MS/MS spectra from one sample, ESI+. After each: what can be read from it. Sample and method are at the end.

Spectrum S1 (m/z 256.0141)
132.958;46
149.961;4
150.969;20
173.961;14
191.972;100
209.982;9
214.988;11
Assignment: Reads as inorganic or metal-containing ion. Elutes at 4.4 min.

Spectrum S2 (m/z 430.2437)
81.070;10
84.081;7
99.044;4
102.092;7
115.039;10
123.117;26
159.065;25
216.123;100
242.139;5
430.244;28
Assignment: [M+H]+ of C21H35NO8, probably COC(=O)CCC(=O)OCCN1C(C)(C)CC(OC(=O)CCC(=O)OC)CC1(C)C. Likely class: Carboxylic acids and derivatives. Elutes at 4.6 min.
Possible structures for C21H35NO8 [M+H]+ (probability): 0.77 COC(=O)CCC(=O)OCCN1C(C)(C)CC(OC(=O)CCC(=O)OC)CC1(C)C | 0.23 something else
Peaks: 430.244: C21H36NO8+ (precursor) | 242.139: C12H20NO4+ | 216.123: C10H18NO4+ | 159.065: C7H11O4+ (*CCOC(=O)CCC(=O)OC) | 123.117: C9H15+ | 115.039: C5H7O3+ (*C(=O)CCC(=O)OC) | 102.092: C5H12NO+ | 84.081: C5H10N+ tetrahydropyridinium (piperidine type) | 81.070: C6H9+

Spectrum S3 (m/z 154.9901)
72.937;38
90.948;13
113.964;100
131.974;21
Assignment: Reads as inorganic or metal-containing ion. Elutes at 4.6 min.

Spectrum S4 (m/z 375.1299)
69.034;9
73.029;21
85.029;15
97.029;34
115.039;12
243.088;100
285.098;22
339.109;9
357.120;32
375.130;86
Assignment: C17H19N4O6+; most likely C17H18N4O6 as [M+H]+. No structure assigned. Likely class: Pteridines and derivatives. Elutes at 4.6 min.
Possible structures for C17H18N4O6 [M+H]+ (probability): 0.30 Vitamin B2 aldehyde, Cc1cc2nc3c(=O)[nH]c(=O)nc-3n(CC(O)C(O)C(O)C=O)c2cc1C | 0.14 Cc1cc2nc3c(=O)[nH]c(=O)nc-3n(CC3OC(O)C(O)C3O)c2cc1C | 0.56 something else
Peaks: 375.130: C17H19N4O6+ (precursor) | 357.120: C17H17N4O5+ (H2O lost) | 339.109: C17H15N4O4+ (2 H2O lost) | 285.098: C14H13N4O3+ (C3H6O3 lost) | 243.088: C12H11N4O2+ | 115.039: C5H7O3+ | 97.029: C5H5O2+ | 85.029: C4H5O2+ | 73.029: C3H5O2+ | 69.034: C4H5O+

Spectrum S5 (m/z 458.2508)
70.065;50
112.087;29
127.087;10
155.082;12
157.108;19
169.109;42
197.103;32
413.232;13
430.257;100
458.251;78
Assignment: Ion formula probably C22H32N7O4+. Likely class: Carboxylic acids and derivatives. Elutes at 4.6 min.
Possible structures for C22H31N7O4 [M+H]+ (probability): 0.08 N=C(N)NCCCC1NC(=O)CNC(=O)C2CCCN2C(=O)C(Cc2ccccc2)NC1=O (in silico) | 0.04 N=C(N)NCCCC1NC(=O)C(Cc2ccccc2)NC(=O)C2CCCN2C(=O)CNC1=O (in silico) | 0.88 something else
Peaks: 458.251: C22H32N7O4+ (precursor) | 430.257: C21H32N7O3+ (CO lost) | 197.103: C8H13N4O2+ | 169.109: C7H13N4O+ | 157.108: C6H13N4O+ | 155.082: C7H11N2O2+ | 127.087: C6H11N2O+ | 112.087: C5H10N3+ | 70.065: C4H8N+

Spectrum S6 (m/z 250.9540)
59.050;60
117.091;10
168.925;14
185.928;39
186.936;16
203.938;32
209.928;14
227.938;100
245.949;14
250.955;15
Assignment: Reads as inorganic or metal-containing ion. Elutes at 4.8 min.

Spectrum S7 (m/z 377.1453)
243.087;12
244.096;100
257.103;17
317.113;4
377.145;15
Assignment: [M+H]+ of C17H20N4O6, probably Riboflavin, Cc1cc2nc3c(=O)[nH]c(=O)nc-3n(CC(O)C(O)C(O)CO)c2cc1C. Likely class: Pteridines and derivatives. A better scan would help confirm this. Elutes at 4.9 min.
Possible structures for C17H20N4O6 [M+H]+ (probability): 0.76 Riboflavin, Cc1cc2nc3c(=O)[nH]c(=O)nc-3n(CC(O)C(O)C(O)CO)c2cc1C | 0.24 something else
Peaks: 377.145: C17H21N4O6+ (precursor) | 257.103: C13H13N4O2+ (*Cn1c2nc(=O)[nH]c(=O)c-2nc2cc(C)c(C)cc21) | 244.096: C12H12N4O2+•

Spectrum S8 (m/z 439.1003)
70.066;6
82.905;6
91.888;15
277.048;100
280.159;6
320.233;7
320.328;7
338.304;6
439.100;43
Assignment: Tentatively Daidzin, O=c1c(-c2ccc(O)cc2)coc2cc(OC3OC(CO)C(O)C(O)C3O)ccc12 or a related isomer (C21H20O9, [M+Na]+). Another ion of the same compound would help confirm this. Elutes at 4.9 min.
Peaks: 439.100: C21H20NaO9+ (precursor) | 277.048: C15H10NaO4+

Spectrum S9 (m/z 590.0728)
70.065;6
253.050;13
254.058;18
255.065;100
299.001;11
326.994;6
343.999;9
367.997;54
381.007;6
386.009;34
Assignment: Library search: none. Formula candidates: C27H21NNaO11S+, score 0.35. Elutes at 4.9 min.

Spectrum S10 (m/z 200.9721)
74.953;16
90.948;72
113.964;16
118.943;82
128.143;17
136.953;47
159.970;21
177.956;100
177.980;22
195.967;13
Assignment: Reads as inorganic or metal-containing ion. Elutes at 5.0 min.

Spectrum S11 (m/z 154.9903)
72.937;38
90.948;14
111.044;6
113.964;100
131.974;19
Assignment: Reads as inorganic or metal-containing ion. Elutes at 5.0 min.

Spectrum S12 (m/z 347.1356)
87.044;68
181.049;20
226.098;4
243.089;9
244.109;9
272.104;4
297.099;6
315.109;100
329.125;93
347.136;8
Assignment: C16H19N4O5+; most likely C16H18N4O5 as [M+H]+. No structure assigned. Elutes at 5.0 min.
Peaks: 347.136: C16H19N4O5+ (precursor) | 329.125: C16H17N4O4+ (H2O lost) | 315.109: C15H15N4O4+ (CH4O lost) | 297.099: C15H13N4O3+ (CH6O2 lost) | 272.104: C14H14N3O3+ (C2H5NO2 lost) | 244.109: C13H14N3O2+ | 226.098: C13H12N3O+ | 181.049: C9H9O4+ | 87.044: C4H7O2+

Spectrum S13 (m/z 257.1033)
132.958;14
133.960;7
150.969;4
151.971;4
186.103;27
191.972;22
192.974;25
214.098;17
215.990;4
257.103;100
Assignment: [M+H]+ of C13H12N4O2, probably Lumiflavin, Cc1cc2nc3c(O)nc(=O)nc-3n(C)c2cc1C. Elutes at 5.1 min.

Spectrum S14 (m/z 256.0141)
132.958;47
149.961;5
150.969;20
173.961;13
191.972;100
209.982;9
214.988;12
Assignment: Reads as inorganic or metal-containing ion. Elutes at 5.1 min.

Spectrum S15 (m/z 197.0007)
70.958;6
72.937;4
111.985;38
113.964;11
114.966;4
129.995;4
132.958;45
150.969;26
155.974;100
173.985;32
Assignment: Reads as inorganic or metal-containing ion. Elutes at 5.1 min.

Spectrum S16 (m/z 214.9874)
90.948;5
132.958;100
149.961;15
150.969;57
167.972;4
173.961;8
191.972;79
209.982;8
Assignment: Reads as inorganic or metal-containing ion. Elutes at 5.2 min.

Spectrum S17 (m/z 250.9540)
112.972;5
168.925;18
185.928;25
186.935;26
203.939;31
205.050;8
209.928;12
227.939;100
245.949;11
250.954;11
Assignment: Reads as inorganic or metal-containing ion. Elutes at 5.3 min.

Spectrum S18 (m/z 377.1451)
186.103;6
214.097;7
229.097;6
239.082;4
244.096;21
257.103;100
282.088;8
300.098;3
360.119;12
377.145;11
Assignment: [M+H]+ of C17H20N4O6, probably Riboflavin, Cc1cc2nc3c(=O)[nH]c(=O)nc-3n(CC(O)C(O)C(O)CO)c2cc1C. Likely class: Pteridines and derivatives. Elutes at 5.3 min.
Possible structures for C17H20N4O6 [M+H]+ (probability): 0.81 Riboflavin, Cc1cc2nc3c(=O)[nH]c(=O)nc-3n(CC(O)C(O)C(O)CO)c2cc1C | 0.19 something else
Peaks: 377.145: C17H21N4O6+ (precursor) | 360.119: C17H18N3O6+ (NH3 lost) | 282.088: C15H12N3O3+ (C2H9NO3 lost) | 257.103: C13H13N4O2+ (*Cn1c2nc(=O)[nH]c(=O)c-2nc2cc(C)c(C)cc21) | 244.096: C12H12N4O2+• | 239.082: C14H11N2O2+ | 229.097: C13H13N2O2+ | 214.097: C12H12N3O+ | 186.103: C11H12N3+

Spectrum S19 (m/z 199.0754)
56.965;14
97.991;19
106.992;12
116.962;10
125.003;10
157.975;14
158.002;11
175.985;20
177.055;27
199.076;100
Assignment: Ion formula probably C13H11O2+. May be an in-source fragment. Elutes at 5.4 min.

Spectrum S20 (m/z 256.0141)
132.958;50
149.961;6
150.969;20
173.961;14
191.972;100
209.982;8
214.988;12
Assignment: Reads as inorganic or metal-containing ion. Elutes at 5.5 min.

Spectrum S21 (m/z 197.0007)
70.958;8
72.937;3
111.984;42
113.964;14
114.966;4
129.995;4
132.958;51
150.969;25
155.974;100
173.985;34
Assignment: Reads as inorganic or metal-containing ion. Elutes at 5.5 min.

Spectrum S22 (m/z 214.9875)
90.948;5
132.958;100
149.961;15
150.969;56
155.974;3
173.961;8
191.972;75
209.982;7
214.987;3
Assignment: Reads as inorganic or metal-containing ion. Elutes at 5.5 min.

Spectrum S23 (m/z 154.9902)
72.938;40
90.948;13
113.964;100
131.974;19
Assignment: Reads as inorganic or metal-containing ion. Elutes at 5.6 min.

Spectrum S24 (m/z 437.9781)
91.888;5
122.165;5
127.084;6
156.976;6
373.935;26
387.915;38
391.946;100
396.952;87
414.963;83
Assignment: Reads as inorganic or metal-containing ion. Elutes at 5.6 min.

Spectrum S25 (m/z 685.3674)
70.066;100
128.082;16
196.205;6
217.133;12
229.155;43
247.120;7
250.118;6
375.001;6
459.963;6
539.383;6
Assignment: Ion formula probably C33H49N8O8+. Elutes at 5.6 min.
Peaks: 539.383: C29H47N8O2+ | 250.118: C12H16N3O3+ | 229.155: C11H21N2O3+ | 217.133: C13H17N2O+ | 128.082: C5H10N3O+ | 70.066: C4H8N+

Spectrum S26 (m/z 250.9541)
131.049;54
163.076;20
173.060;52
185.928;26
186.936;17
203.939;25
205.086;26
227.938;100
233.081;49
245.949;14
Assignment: Reads as inorganic or metal-containing ion. A better scan would help confirm this. Elutes at 5.6 min.

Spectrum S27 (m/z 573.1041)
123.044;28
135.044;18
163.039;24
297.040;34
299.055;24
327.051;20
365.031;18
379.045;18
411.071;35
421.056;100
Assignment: C30H21O12+; most likely C30H20O12 as [M+H]+. No structure assigned. Elutes at 5.8 min.
Possible structures for C30H20O12 [M+H]+ (probability): 0.07 O=C1CC(c2ccc(O)c(O)c2)Oc2c1c(O)cc(O)c2-c1cc(-c2cc(=O)c3c(O)cc(O)cc3o2)cc(O)c1O | 0.03 O=C1CC(c2ccc(O)c(O)c2)Oc2cc(O)c(-c3c(-c4cc(=O)c5c(O)cc(O)cc5o4)ccc(O)c3O)c(O)c21 | 0.90 something else
Peaks: 421.056: C22H13O9+ | 411.071: C21H15O9+ | 379.045: C20H11O8+ | 327.051: C17H11O7+ | 299.055: C16H11O6+ | 297.040: C16H9O6+ | 163.039: C9H7O3+ | 135.044: C8H7O2+ | 123.044: C7H7O2+

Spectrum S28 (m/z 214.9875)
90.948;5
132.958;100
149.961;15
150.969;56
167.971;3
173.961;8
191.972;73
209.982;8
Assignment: Reads as inorganic or metal-containing ion. Elutes at 5.9 min.

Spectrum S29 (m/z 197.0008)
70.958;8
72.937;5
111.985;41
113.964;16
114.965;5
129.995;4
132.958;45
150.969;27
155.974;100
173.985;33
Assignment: Reads as inorganic or metal-containing ion. Elutes at 6.0 min.

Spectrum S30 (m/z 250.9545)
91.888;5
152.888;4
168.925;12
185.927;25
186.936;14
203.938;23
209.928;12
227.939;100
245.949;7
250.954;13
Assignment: Reads as inorganic or metal-containing ion. Elutes at 6.0 min.

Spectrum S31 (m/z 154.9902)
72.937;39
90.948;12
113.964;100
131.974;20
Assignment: Reads as inorganic or metal-containing ion. Elutes at 6.0 min.

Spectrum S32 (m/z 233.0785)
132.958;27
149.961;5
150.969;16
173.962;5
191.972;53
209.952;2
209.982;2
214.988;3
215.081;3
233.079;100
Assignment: Reads as inorganic or metal-containing ion. Elutes at 6.1 min.

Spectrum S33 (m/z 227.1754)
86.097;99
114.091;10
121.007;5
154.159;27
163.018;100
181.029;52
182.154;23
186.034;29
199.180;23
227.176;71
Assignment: The ion is C12H23N2O2+. Elutes at 6.1 min.
Peaks: 227.176: C12H23N2O2+ (precursor) | 199.180: C11H23N2O+ (CO lost) | 182.154: C11H20NO+ (CH3NO lost) | 154.159: C10H20N+ (C2H3NO2 lost) | 114.091: C6H12NO+ | 86.097: C5H12N+

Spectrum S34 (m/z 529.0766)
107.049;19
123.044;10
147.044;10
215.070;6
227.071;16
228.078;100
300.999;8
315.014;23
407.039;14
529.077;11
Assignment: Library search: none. No formula scored well. Elutes at 6.2 min.

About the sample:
Source: Lactobacillus reuteri
Instrument: Q Exactive
Preparation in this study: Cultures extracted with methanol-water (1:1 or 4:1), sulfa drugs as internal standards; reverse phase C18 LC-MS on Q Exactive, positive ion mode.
Medium: PBS 1x enriched with chemical compounds
Setting: anaerobic
Method: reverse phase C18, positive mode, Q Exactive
Extract: methanol-water 1:1
Material: bacterial culture
Time: 120 h
Project: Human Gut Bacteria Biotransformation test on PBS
